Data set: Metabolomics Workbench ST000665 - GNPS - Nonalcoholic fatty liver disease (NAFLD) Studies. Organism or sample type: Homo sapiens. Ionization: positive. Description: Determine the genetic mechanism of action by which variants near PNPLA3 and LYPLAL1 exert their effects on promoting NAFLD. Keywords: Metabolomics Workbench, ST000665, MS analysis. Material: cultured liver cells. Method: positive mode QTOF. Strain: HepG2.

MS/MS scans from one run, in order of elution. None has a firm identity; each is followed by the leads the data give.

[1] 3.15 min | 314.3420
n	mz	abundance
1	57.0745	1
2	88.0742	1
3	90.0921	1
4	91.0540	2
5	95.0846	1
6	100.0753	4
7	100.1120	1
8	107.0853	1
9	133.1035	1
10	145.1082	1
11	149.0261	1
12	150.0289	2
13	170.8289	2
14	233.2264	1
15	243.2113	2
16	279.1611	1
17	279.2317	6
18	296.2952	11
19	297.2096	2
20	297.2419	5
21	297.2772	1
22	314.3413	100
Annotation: Ion formula probably C20H44NO+. This spectrum alone may not be enough to confirm it.

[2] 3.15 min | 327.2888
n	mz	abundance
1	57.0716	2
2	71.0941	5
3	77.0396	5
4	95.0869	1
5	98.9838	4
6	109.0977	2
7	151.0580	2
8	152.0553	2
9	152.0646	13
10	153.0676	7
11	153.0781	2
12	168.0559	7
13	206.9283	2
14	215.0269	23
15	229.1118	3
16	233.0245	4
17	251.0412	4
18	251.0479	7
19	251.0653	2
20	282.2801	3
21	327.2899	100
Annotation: Ion formula C20H39O3+; adduct and structure open. Another ion of the same compound would help confirm this.

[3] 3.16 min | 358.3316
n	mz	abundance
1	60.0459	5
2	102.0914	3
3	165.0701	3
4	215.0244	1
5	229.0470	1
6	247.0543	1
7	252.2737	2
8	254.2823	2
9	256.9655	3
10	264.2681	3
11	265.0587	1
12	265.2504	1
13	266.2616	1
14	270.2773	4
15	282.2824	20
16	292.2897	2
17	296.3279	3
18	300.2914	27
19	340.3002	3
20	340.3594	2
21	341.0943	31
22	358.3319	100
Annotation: Ion formula probably C21H44NO3+. This spectrum alone may not be enough to confirm it.
